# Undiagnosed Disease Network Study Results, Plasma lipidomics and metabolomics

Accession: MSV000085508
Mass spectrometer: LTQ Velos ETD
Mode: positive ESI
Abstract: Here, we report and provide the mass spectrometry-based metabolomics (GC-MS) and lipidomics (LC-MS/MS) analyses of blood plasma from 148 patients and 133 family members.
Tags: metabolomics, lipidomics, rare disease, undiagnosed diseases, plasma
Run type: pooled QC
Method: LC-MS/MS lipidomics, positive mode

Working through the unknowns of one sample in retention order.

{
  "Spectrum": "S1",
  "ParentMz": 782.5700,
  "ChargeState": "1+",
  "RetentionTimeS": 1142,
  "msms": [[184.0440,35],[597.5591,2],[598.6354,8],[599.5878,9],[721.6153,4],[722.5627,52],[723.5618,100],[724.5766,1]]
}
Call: Ion formula C44H81NO8P+; adduct and structure open.

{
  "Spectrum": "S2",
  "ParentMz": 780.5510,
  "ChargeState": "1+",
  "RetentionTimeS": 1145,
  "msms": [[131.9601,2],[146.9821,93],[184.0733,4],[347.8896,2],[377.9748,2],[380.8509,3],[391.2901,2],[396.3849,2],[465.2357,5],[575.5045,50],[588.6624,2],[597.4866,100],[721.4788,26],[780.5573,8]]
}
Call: Likely formula C42H80NO8P ([M+Na]+, ion C42H80NNaO8P+).
Fragment ions: 780.5573: C42H80NNaO8P+ precursor; 721.4788: C39H71NaO8P+; 146.9821: C2H5NaO4P+

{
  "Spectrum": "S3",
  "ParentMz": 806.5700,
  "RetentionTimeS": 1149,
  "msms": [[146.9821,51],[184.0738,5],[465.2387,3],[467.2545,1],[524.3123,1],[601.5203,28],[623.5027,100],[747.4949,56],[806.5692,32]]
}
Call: Likely the lipid PC 36:3 (C44H82NO8P, [M+Na]+).
Fragment ions: 806.5692: C44H82NNaO8P+ precursor; 747.4949: C41H73NaO8P+; 146.9821: C2H5NaO4P+

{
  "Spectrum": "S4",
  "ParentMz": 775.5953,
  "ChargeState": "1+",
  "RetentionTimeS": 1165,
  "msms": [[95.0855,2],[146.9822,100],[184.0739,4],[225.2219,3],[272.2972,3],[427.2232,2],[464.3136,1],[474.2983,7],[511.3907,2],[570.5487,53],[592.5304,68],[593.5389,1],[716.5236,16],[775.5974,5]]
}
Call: Ion formula probably C42H84N2O8P+. This scan alone may not settle the call.
Fragment ions: 775.5974: C42H84N2O8P+ precursor; 716.5236: C39H75NO8P+; 592.5304: C37H70NO4+; 474.2983: C24H45NO6P+; 184.0739: C5H15NO4P+

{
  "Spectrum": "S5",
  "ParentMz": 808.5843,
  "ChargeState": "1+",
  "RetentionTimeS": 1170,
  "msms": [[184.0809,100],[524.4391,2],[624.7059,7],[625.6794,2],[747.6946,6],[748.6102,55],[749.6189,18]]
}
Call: Ion formula probably C46H83NO8P+.

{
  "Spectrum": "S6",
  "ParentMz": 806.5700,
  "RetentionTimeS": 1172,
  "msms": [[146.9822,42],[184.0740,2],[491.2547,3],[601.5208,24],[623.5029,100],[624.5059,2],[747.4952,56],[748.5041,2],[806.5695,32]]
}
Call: Ion formula probably C44H82NNaO8P+. Likely class: Glycerophospholipids.
Fragment ions: 806.5695: C44H82NNaO8P+ precursor; 747.4952: C41H73NaO8P+; 146.9822: C2H5NaO4P+

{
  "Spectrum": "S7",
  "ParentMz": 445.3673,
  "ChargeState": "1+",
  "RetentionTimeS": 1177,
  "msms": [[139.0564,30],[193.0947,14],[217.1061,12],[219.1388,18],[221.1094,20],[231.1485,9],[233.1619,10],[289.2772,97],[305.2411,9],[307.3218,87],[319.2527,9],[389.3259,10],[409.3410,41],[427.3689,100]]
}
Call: Ion formula probably C29H49O3+. This scan alone may not settle the call.

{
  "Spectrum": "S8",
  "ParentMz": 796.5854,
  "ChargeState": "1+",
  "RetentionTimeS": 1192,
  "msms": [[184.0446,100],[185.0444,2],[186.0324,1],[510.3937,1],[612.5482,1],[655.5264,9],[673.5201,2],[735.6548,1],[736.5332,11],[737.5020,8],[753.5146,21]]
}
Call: Ion formula probably C45H83NO8P+. This scan alone may not settle the call.

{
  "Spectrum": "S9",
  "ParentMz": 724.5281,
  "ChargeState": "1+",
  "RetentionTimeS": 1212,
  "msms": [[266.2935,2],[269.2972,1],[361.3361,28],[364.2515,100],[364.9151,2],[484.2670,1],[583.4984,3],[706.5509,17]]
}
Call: Ion formula probably C41H75NO7P+. Likely class: Glycerophospholipids. This scan alone may not settle the call.
Fragment ions: 361.3361: C24H43NO+•

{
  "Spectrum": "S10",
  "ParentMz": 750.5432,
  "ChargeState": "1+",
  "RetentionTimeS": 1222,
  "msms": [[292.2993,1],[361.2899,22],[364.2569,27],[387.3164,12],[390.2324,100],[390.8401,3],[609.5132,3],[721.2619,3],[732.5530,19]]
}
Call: Tentatively the lipid PE 38:4 (C43H78NO8P, [M+H-H2O]+).
Fragment ions: 390.2324: C23H35O3P+•; 361.2899: C27H37+

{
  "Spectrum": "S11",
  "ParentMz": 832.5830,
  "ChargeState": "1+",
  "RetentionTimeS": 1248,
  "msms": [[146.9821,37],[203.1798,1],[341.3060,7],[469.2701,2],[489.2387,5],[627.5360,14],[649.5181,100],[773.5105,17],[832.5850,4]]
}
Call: Tentatively the lipid PC 38:4 (C46H84NO8P, [M+Na]+).
Fragment ions: 832.5850: C46H84NNaO8P+ precursor; 773.5105: C43H75NaO8P+; 489.2387: C25H39NaO6P+; 341.3060: C21H41O3+; 146.9821: C2H5NaO4P+

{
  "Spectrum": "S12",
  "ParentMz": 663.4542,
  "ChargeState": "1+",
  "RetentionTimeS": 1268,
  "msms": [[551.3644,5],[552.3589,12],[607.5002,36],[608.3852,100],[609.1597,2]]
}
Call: Ion formula C42H64O4P+; adduct and structure open. This scan alone may not settle the call. Much of the strong signal is not assigned to this ion.

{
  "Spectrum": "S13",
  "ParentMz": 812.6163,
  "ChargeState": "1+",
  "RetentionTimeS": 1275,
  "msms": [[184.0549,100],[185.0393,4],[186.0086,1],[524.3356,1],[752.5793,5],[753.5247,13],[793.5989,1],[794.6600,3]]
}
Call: Ion formula probably C46H87NO8P+. Much of the strong signal is not assigned to this ion.

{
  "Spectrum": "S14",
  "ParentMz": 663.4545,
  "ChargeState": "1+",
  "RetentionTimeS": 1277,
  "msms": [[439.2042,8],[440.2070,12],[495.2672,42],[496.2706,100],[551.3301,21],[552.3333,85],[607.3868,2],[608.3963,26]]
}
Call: [M+H]+ of C42H63O4P, probably Tris(2,4-di-tert-butylphenyl)phosphate, CC(C)(C)c1ccc(OP(=O)(Oc2ccc(C(C)(C)C)cc2C(C)(C)C)Oc2ccc(C(C)(C)C)cc2C(C)(C)C)c(C(C)(C)C)c1.

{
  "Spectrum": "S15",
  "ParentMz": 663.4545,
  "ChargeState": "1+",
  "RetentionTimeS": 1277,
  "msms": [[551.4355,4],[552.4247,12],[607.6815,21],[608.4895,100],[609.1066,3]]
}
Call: Ion formula C42H64O4P+; adduct and structure open. This scan alone may not settle the call. Much of the strong signal is not assigned to this ion.

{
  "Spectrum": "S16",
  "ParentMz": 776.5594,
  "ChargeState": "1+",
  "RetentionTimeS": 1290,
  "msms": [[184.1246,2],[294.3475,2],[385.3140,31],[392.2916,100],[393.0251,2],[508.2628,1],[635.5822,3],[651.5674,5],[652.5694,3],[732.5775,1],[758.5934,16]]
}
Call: Tentatively the lipid PE 40:5 (C45H80NO8P, [M+H-H2O]+).
Fragment ions: 392.2916: C20H43NO4P+

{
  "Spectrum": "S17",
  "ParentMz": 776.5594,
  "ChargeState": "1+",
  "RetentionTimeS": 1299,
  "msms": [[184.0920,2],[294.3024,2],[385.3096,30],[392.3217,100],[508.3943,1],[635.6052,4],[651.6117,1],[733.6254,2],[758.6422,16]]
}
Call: Ion formula C45H79NO7P+; adduct and structure open. Likely class: Glycerophospholipids. This scan alone may not settle the call.
Fragment ions: 385.3096: C26H41O2+

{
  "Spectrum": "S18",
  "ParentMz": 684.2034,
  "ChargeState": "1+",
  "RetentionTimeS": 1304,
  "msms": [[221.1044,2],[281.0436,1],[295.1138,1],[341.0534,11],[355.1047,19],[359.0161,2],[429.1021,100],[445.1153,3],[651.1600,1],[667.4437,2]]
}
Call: Likely siloxane background ion. This scan alone may not settle the call.

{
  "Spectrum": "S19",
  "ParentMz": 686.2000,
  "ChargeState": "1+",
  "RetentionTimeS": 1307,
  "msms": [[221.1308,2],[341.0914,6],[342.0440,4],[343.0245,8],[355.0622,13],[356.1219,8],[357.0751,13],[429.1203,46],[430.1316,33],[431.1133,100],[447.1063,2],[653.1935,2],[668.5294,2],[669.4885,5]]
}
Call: Likely siloxane background ion. This scan alone may not settle the call.

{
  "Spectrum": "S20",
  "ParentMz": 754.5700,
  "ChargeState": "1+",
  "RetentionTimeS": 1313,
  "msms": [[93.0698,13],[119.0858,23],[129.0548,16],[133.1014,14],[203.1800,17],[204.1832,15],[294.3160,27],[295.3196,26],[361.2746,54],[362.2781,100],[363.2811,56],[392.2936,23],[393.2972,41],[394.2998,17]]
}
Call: Fragments with one fitting formula: 133.1014 C10H13+, 129.0548 C6H9O3+, 119.0858 C9H11+, 93.0698 C7H9+. No formula scored well. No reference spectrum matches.

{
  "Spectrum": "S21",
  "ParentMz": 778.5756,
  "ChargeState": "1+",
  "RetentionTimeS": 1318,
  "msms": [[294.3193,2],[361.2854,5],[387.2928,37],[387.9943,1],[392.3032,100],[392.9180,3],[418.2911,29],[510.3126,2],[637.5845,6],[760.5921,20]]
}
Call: Ion formula probably C45H81NO7P+.

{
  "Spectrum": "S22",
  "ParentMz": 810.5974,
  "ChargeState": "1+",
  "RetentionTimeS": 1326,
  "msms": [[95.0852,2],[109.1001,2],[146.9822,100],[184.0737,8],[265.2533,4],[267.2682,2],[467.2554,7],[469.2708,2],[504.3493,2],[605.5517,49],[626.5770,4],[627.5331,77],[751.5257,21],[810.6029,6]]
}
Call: Ion formula C44H86NNaO8P+; adduct and structure open. This scan alone may not settle the call.
Fragment ions: 810.6029: C44H86NNaO8P+ precursor; 751.5257: C41H77NaO8P+; 467.2554: C23H41NaO6P+; 146.9822: C2H5NaO4P+

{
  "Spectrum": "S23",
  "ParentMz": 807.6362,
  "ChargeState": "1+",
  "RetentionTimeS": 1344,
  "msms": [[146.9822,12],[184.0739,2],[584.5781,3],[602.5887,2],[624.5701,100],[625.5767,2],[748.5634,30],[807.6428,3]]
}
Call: Tentatively the lipid SM 40:2;O2 (C45H89N2O6P, [M+Na]+).
Fragment ions: 807.6428: C45H89N2NaO6P+ precursor; 748.5634: C42H80NNaO6P+; 146.9822: C2H5NaO4P+

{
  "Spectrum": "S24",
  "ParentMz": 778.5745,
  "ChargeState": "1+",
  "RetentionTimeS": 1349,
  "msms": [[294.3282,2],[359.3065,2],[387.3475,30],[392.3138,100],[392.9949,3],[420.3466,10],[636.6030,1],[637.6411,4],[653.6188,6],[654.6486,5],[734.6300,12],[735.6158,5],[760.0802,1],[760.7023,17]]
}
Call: Ion formula C45H81NO7P+; adduct and structure open. This scan alone may not settle the call.

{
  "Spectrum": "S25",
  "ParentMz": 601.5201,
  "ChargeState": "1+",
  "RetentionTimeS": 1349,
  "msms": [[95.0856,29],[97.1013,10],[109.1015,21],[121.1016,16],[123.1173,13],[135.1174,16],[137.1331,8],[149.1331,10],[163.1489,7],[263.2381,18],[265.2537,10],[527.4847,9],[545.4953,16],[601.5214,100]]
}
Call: Ion formula probably C39H69O4+.
Fragment ions: 601.5214: C39H69O4+ precursor; 545.4953: C36H65O3+; 527.4847: C36H63O2+; 265.2537: C18H33O+; 263.2381: C18H31O+; 163.1489: C12H19+; 149.1331: C11H17+; 137.1331: C10H17+; 135.1174: C10H15+; 123.1173: C9H15+; 121.1016: C9H13+; 109.1015: C8H13+; 97.1013: C7H13+; 95.0856: C7H11+

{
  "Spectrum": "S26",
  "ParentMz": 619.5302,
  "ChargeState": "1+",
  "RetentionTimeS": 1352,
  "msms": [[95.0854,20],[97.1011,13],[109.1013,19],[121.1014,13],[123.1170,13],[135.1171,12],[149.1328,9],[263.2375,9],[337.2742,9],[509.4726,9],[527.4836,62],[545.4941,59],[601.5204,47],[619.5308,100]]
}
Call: Likely formula C39H70O5 ([M+H]+, ion C39H71O5+).
Fragment ions: 619.5308: C39H71O5+ precursor; 601.5204: C39H69O4+; 545.4941: C36H65O3+; 527.4836: C36H63O2+; 509.4726: C36H61O+; 337.2742: C21H37O3+; 263.2375: C18H31O+; 149.1328: C11H17+; 135.1171: C10H15+; 123.1170: C9H15+; 121.1014: C9H13+; 109.1013: C8H13+; 97.1011: C7H13+; 95.0854: C7H11+

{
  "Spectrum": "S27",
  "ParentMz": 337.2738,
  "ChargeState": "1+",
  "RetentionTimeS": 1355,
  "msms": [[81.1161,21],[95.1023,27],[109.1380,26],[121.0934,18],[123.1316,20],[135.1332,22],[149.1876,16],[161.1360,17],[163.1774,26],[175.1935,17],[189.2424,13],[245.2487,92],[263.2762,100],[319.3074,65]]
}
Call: Ion formula probably C21H37O3+.

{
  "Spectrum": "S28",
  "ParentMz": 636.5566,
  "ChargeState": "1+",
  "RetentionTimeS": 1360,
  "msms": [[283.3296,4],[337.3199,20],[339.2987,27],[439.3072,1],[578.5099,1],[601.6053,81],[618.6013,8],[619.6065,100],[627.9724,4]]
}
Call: Likely inorganic or metal-containing ion.

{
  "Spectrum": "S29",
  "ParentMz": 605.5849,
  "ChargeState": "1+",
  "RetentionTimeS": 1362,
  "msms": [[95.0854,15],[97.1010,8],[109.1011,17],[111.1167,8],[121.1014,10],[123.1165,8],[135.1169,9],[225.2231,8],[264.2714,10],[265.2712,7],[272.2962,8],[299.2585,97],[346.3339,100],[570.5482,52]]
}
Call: Likely inorganic or metal-containing ion. This scan alone may not settle the call.
